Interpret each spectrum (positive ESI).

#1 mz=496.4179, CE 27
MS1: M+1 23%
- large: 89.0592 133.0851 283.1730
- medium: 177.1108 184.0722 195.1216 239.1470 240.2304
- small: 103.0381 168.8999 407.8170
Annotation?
Small ions: 103.0381 C4H7O3+, 89.0592 C4H9O2+. Eluted at 400 s.

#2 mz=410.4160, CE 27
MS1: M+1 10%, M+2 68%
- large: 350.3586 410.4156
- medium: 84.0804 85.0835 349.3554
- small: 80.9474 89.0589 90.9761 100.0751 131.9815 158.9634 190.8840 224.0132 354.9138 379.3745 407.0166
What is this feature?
Ion formula C26H53N2O+; adduct and structure open. What was isolated is the M+1 isotope of that ion. Eluted at 400 s.

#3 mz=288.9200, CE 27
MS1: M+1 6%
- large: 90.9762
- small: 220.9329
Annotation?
Likely inorganic or metal-containing ion. (p = 0.65). Eluted at 401 s.

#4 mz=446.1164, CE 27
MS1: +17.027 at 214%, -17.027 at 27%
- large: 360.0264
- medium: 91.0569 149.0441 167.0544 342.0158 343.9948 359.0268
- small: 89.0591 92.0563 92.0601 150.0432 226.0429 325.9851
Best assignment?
Small ions: 89.0591 C4H9O2+. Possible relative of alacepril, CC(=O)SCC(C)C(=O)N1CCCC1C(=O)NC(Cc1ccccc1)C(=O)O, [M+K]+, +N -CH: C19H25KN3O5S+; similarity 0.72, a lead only. Eluted at 402 s.

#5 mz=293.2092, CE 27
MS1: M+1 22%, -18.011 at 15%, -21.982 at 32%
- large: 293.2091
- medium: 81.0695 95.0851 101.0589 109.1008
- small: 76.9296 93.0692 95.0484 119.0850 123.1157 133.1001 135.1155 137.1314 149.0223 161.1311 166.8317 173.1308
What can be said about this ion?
Ion formula probably C18H29O3+. (p = 0.70). Eluted at 402 s.
Assigned peaks: m/z 293.2091 C18H29O3+ precursor; m/z 173.1308 C13H17+; m/z 161.1311 C12H17+; m/z 137.1314 C10H17+; m/z 135.1155 C10H15+; m/z 133.1001 C10H13+; m/z 123.1157 C9H15+; m/z 119.0850 C9H11+; m/z 109.1008 C8H13+; m/z 101.0589 C5H9O2+; m/z 95.0851 C7H11+; m/z 95.0484 C6H7O+; m/z 93.0692 C7H9+; m/z 81.0695 C6H9+

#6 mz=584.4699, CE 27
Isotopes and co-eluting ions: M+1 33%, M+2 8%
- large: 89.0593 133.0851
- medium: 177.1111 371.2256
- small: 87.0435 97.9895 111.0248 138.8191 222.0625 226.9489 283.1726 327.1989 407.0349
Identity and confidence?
[M+NH4]+ of C30H62O9; a weak lead is CCCCCCCCCCCCCCOCCOCCOCCOCCOCCOCCOCCOCCO or something close to it. (p = 0.52). Eluted at 402 s.
Candidates for C30H62O9 [M+NH4]+, with the chance of each: CCCCCCCCCCCCCCOCCOCCOCCOCCOCCOCCOCCOCCO, p=36%; none of these, p=64%
Assigned peaks: m/z 371.2256 C16H35O9+; m/z 327.1989 C14H31O8+; m/z 283.1726 C12H27O7+; m/z 177.1111 C8H17O4+; m/z 133.0851 C6H13O3+; m/z 89.0593 C4H9O2+; m/z 87.0435 C4H7O2+

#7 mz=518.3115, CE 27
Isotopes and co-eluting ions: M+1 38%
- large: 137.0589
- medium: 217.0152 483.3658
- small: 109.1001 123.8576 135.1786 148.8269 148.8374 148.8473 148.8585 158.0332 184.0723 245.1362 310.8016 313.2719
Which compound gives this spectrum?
Ion C26H48NO7S+, likely [M+NH4]+ of C26H44O7S; structure open. A better scan would help confirm this. (p = 0.72). Eluted at 402 s.
Candidates for C26H44O7S [M+NH4]+, with the chance of each: CCCCCCCCCCCCCCCCCC(=O)OCc1ccc(OS(=O)(=O)O)c(OC)c1 (in silico), p=12%; none of these, p=88%
Assigned peaks: m/z 313.2719 C19H37O3+; m/z 217.0152 C8H9O5S+; m/z 137.0589 C8H9O2+; m/z 109.1001 C8H13+

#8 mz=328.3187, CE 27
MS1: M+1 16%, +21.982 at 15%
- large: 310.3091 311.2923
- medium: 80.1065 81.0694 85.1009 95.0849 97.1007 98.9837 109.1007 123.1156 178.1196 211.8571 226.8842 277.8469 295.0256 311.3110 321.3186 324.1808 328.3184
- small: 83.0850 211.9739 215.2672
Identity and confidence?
[M+H]+ of C20H41NO2; a weak lead is NAE 18:0, CCCCCCCCCCCCCCCCCC(=O)NCCO or something close to it. (p = 0.58). Eluted at 402 s.
Candidates for C20H41NO2 [M+H]+, with the chance of each: NAE 18:0, CCCCCCCCCCCCCCCCCC(=O)NCCO, p=34%; none of these, p=66%
Assigned peaks: m/z 328.3184 C20H42NO2+ precursor; m/z 311.2923 C20H39O2+ (loss of NH3); m/z 310.3091 C20H40NO+ (loss of H2O); m/z 123.1156 C9H15+; m/z 109.1007 C8H13+; m/z 97.1007 C7H13+; m/z 95.0849 C7H11+; m/z 85.1009 C6H13+; m/z 83.0850 C6H11+; m/z 81.0694 C6H9+

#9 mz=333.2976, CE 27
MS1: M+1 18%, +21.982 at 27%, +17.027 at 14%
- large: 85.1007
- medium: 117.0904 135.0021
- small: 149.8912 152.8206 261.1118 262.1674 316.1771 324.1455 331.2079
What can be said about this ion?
Ion C19H41O4+, likely [M+H]+ of C19H40O4; structure open. A better scan would help confirm this. (p = 0.72). Eluted at 403 s.
Assigned peaks: m/z 117.0904 C6H13O2+; m/z 85.1007 C6H13+

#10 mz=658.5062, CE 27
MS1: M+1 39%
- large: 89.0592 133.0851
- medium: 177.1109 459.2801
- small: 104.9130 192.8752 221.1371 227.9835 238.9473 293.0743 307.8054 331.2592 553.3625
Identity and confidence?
Ion C33H72NO11+, likely [M+NH4]+ of C33H68O11; structure open. Class: Organooxygen compounds. (p = 0.76). Eluted at 403 s.
Candidates for C33H68O11 [M+NH4]+, with the chance of each: C13-Alcohol-10-ethoxylate, CCCCCCCCCCCCCOCCOCCOCCOCCOCCOCCOCCOCCOCCOCCO, p=23%; CCCCCCCCCCCC(C)OCCOCCOCCOCCOCCOCCOCCOCCOCCOCCO, p=20%; CC(C)CCCCCCCCCCOCCOCCOCCOCCOCCOCCOCCOCCOCCOCCO, p=5%; none of these, p=52%
Assigned peaks: m/z 459.2801 C20H43O11+; m/z 331.2592 C22H35O2+; m/z 221.1371 C10H21O5+; m/z 177.1109 C8H17O4+; m/z 133.0851 C6H13O3+; m/z 89.0592 C4H9O2+

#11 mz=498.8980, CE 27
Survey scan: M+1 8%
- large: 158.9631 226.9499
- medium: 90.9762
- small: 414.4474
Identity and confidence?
Reads as salt cluster ion (C7H3O10F6Na6+). (p = 0.96). Eluted at 403 s.

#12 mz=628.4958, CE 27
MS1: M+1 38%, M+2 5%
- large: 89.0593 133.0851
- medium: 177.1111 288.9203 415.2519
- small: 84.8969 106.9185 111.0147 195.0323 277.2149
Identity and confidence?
[M+NH4]+ of C32H66O10; a weak lead is CCCCCCCCCCCCCCOCCOCCOCCOCCOCCOCCOCCOCCOCCO or something close to it. Class: Organooxygen compounds. (p = 0.64). Eluted at 403 s.
Candidates for C32H66O10 [M+NH4]+, with the chance of each: CCCCCCCCCCCCCCOCCOCCOCCOCCOCCOCCOCCOCCOCCO, p=64%; none of these, p=36%
Assigned peaks: m/z 415.2519 C18H39O10+; m/z 277.2149 C18H29O2+; m/z 177.1111 C8H17O4+; m/z 133.0851 C6H13O3+; m/z 89.0593 C4H9O2+

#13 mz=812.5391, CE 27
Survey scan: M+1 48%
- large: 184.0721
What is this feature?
Ion formula C44H79NO10P+; adduct and structure open. A better scan would help confirm this. (p = 0.94). Eluted at 404 s.
Assigned peaks: m/z 184.0721 C5H15NO4P+

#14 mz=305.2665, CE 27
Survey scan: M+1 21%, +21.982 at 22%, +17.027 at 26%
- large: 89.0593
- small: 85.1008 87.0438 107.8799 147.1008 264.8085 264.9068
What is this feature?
Ion C17H37O4+, likely [M+H]+ of C17H36O4; structure open. Class: Organooxygen compounds. A better scan would help confirm this. (p = 0.92). Eluted at 404 s.
Candidates for C17H36O4 [M+H]+, with the chance of each: 2-[2-(2-undecoxyethoxy)ethoxy]ethanol, CCCCCCCCCCCOCCOCCOCCO, p=42%; 2-[2-[2-(8-methyldecoxy)ethoxy]ethoxy]ethanol, CCC(C)CCCCCCCOCCOCCOCCO, p=4%; none of these, p=54%
Assigned peaks: m/z 147.1008 C7H15O3+; m/z 87.0438 C4H7O2+; m/z 85.1008 C6H13+

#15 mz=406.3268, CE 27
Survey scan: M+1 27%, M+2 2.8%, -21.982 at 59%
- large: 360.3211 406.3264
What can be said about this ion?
Ion formula probably C23H45NNaO3+. A better scan would help confirm this. (p = 0.70). Eluted at 404 s.
Candidates for C23H45NO3 [M+Na]+, with the chance of each: Serinolamide A, CCCCCCCCCCCCCC=CCCC(=O)N(C)C(CO)COC, p=17%; none of these, p=83%
Assigned peaks: m/z 406.3264 C23H45NNaO3+ precursor; m/z 360.3211 C22H43NNaO+ (loss of CH2O2)

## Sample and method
Species: Helicoverpa armigera
MS platform: Thermo Fusion Tribrid Orbitrap
Sample: material: whole larvae; method: positive mode; medium: artificial diet; treatment: artificial diet (control); time: mid response (12-24 h); sample source: Mid
Data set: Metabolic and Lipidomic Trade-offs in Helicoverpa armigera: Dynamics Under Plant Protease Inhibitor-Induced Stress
